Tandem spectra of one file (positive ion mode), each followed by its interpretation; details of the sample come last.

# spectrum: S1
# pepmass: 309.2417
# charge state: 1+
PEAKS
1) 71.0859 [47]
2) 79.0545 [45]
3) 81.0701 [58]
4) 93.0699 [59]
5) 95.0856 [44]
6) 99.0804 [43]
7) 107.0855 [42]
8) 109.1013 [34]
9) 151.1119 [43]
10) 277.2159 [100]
Probably FA 18:3;O methyl ester, C19H32O3, as [M+H]+. Retention 698 s.
Peak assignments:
- 277.2159 = C18H29O2+ (CH4O lost)
- 151.1119 = C10H15O+
- 109.1013 = C8H13+
- 107.0855 = C8H11+
- 99.0804 = C6H11O+
- 95.0856 = C7H11+
- 93.0699 = C7H9+
- 81.0701 = C6H9+
- 79.0545 = C6H7+
- 71.0859 = C5H11+

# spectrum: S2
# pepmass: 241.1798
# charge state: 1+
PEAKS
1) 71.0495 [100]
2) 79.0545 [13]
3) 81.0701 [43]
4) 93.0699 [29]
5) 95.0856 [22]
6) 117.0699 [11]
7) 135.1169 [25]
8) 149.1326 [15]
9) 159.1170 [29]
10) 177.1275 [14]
C14H25O3+; most likely C14H24O3 as [M+H]+. No structure assigned. Retention 699 s.
Possible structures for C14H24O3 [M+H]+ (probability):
- 0.21 methyl 12-methoxydodeca-9,11-dienoate, COC=CC=CCCCCCCCC(=O)OC
- 0.79 none of these
Peak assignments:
- 177.1275 = C12H17O+ (C2H8O2 lost)
- 159.1170 = C12H15+ (C2H10O3 lost)
- 149.1326 = C11H17+ (C3H8O3 lost)
- 135.1169 = C10H15+
- 117.0699 = C9H9+
- 95.0856 = C7H11+
- 93.0699 = C7H9+
- 81.0701 = C6H9+
- 79.0545 = C6H7+
- 71.0495 = C4H7O+

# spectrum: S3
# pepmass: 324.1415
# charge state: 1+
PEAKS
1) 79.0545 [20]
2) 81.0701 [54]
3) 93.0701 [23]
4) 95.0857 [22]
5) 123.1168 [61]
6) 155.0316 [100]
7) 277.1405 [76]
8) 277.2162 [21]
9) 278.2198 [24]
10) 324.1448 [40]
C14H23NNaO6+; most likely C14H23NO6 as [M+Na]+. No structure assigned. Retention 681 s.
Peak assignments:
- 324.1448 = precursor
- 155.0316 = C5H8NaO4+
- 123.1168 = C9H15+
- 95.0857 = C7H11+
- 93.0701 = C7H9+
- 81.0701 = C6H9+
- 79.0545 = C6H7+

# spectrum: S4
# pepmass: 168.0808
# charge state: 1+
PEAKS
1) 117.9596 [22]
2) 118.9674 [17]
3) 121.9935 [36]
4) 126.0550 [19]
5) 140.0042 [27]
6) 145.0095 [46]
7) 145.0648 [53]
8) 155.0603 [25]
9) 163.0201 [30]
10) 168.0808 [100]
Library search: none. No formula scored well. Retention 667 s.

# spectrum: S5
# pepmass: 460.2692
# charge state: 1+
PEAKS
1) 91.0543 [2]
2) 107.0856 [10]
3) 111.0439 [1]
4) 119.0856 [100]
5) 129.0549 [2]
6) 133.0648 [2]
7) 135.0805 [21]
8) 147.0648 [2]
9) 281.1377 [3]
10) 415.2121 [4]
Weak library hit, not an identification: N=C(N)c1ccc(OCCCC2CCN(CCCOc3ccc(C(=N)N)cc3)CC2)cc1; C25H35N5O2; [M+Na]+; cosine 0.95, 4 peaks. Ranked ion formulas (unconfirmed): C26H38NO6+ (100% of fragment height). Assuming C26H38NO6+: fragment formulas: 415.2121 C24H31O6+, 135.0805 C9H11O+, 119.0856 C9H11+, 107.0856 C8H11+. Retention 675 s.

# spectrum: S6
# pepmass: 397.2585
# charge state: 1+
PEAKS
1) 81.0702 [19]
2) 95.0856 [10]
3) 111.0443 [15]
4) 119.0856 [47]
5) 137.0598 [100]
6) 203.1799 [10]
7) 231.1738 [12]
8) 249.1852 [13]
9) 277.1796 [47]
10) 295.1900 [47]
C22H37O6+; most likely C22H36O6 as [M+H]+. No structure assigned. Retention 679 s.
Peak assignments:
- 295.1900 = C17H27O4+
- 277.1796 = C17H25O3+
- 249.1852 = C16H25O2+
- 231.1738 = C16H23O+
- 203.1799 = C15H23+
- 137.0598 = C8H9O2+
- 119.0856 = C9H11+
- 111.0443 = C6H7O2+
- 95.0856 = C7H11+
- 81.0702 = C6H9+

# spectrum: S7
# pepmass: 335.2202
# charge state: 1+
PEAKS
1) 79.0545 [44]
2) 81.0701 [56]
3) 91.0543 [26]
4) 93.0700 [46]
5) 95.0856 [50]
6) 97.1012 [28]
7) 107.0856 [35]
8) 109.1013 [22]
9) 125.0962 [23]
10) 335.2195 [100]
C18H32NaO4+; most likely C18H32O4 as [M+Na]+. No structure assigned. Retention 681 s.
Peak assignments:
- 335.2195 = precursor
- 125.0962 = C8H13O+
- 109.1013 = C8H13+
- 107.0856 = C8H11+
- 97.1012 = C7H13+
- 95.0856 = C7H11+
- 93.0700 = C7H9+
- 91.0543 = C7H7+
- 81.0701 = C6H9+
- 79.0545 = C6H7+

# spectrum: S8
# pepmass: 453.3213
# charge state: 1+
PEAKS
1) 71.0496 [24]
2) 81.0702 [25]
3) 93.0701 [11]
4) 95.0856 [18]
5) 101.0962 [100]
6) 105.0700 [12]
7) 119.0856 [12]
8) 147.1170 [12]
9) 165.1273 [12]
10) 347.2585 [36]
Best ion formula, uncertain: C26H45O6+. Retention 686 s.
Peak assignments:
- 347.2585 = C22H35O3+
- 165.1273 = C11H17O+
- 147.1170 = C11H15+
- 119.0856 = C9H11+
- 105.0700 = C8H9+
- 101.0962 = C6H13O+
- 95.0856 = C7H11+
- 93.0701 = C7H9+
- 81.0702 = C6H9+
- 71.0496 = C4H7O+

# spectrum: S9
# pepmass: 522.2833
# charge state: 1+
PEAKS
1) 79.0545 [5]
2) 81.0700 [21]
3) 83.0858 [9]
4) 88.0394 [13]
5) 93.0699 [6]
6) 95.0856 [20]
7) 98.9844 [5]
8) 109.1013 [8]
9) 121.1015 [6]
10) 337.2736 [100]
Probably LPS 18:2, C24H44NO9P, as [M+H]+. Retention 690 s.
Peak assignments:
- 337.2736 = C21H37O3+
- 121.1015 = C9H13+
- 109.1013 = C8H13+
- 98.9844 = H4O4P+
- 95.0856 = C7H11+
- 93.0699 = C7H9+
- 88.0394 = C3H6NO2+
- 83.0858 = C6H11+
- 81.0700 = C6H9+
- 79.0545 = C6H7+

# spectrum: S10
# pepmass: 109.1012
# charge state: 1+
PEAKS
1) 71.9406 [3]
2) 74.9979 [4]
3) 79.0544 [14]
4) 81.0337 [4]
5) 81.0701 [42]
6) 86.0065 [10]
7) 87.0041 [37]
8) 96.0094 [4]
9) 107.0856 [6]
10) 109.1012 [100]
Ion formula C8H13+; adduct and structure open. Possibly formed in the source. Retention 693 s.

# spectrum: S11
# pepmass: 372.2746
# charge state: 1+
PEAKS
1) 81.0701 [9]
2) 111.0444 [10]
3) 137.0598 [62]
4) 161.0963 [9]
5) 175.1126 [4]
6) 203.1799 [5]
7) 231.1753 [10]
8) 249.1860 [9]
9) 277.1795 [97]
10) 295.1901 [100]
Best ion formula, uncertain: C20H38NO5+. Retention 697 s.
Peak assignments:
- 295.1901 = C17H27O4+ (C3H11NO lost)
- 277.1795 = C17H25O3+ (C3H13NO2 lost)
- 203.1799 = C15H23+
- 175.1126 = C12H15O+
- 161.0963 = C11H13O+
- 137.0598 = C8H9O2+
- 111.0444 = C6H7O2+
- 81.0701 = C6H9+

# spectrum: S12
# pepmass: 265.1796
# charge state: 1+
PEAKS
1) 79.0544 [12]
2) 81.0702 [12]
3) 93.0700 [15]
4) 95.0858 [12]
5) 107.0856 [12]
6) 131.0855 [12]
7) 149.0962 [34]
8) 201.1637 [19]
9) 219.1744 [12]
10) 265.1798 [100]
A weak lead: FA 16:4;O, C16H24O3, [M+H]+. Retention 689 s.
Peak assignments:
- 265.1798 = precursor
- 219.1744 = C15H23O+ (CH2O2 lost)
- 201.1637 = C15H21+ (CH2O2 + H2O lost)
- 149.0962 = C10H13O+
- 131.0855 = C10H11+
- 107.0856 = C8H11+
- 95.0858 = C7H11+
- 93.0700 = C7H9+
- 81.0702 = C6H9+
- 79.0544 = C6H7+

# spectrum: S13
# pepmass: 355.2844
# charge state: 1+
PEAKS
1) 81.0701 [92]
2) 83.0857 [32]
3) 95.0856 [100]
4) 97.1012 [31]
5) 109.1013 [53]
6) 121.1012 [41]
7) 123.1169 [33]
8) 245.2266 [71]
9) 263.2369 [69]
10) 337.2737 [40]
C21H39O4+; most likely C21H38O4 as [M+H]+. No structure assigned. Retention 696 s.
Peak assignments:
- 337.2737 = C21H37O3+ (H2O lost)
- 263.2369 = C18H31O+ (C3H8O3 lost)
- 245.2266 = C18H29+
- 123.1169 = C9H15+
- 121.1012 = C9H13+
- 109.1013 = C8H13+
- 97.1012 = C7H13+
- 95.0856 = C7H11+
- 83.0857 = C6H11+
- 81.0701 = C6H9+

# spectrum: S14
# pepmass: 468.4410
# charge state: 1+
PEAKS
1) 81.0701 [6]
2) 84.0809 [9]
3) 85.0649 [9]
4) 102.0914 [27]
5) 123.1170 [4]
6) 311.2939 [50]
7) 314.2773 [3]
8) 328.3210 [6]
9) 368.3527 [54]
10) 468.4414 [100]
Likely CCCCCCCCCCCCCCCCCC(=O)OCCN1C(C)(C)CC(O)CC1(C)C or a close isomer (C29H57NO3, [M+H]+). Likely class: Fatty Acyls. Retention 699 s.
Possible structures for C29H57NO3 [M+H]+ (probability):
- 0.70 CCCCCCCCCCCCCCCCCC(=O)OCCN1C(C)(C)CC(O)CC1(C)C
- 0.30 none of these
Peak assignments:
- 468.4414 = precursor
- 368.3527 = C23H46NO2+
- 328.3210 = C20H42NO2+
- 311.2939 = C20H39O2+
- 123.1170 = C9H15+
- 102.0914 = C5H12NO+
- 85.0649 = C5H9O+
- 84.0809 = C5H10N+
- 81.0701 = C6H9+

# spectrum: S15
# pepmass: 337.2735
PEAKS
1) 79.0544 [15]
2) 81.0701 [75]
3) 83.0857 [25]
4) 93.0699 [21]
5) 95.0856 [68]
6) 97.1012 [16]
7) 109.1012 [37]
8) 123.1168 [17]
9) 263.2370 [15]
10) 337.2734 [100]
A weak lead: MG 18:2, C21H38O4, [M+H-H2O]+. Retention 694 s.
Peak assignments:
- 337.2734 = precursor
- 263.2370 = C18H31O+ (C3H6O2 lost)
- 123.1168 = C9H15+
- 109.1012 = C8H13+
- 97.1012 = C7H13+
- 95.0856 = C7H11+
- 93.0699 = C7H9+
- 83.0857 = C6H11+
- 81.0701 = C6H9+
- 79.0544 = C6H7+

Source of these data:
Organism: Solanum lycopersicum
Instrument: Q Exactive
Extract: methanol-water (1:1)
Method: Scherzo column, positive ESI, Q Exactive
Material: Stem
Dataset: Tomato Endophyte Positive Mode
Accession: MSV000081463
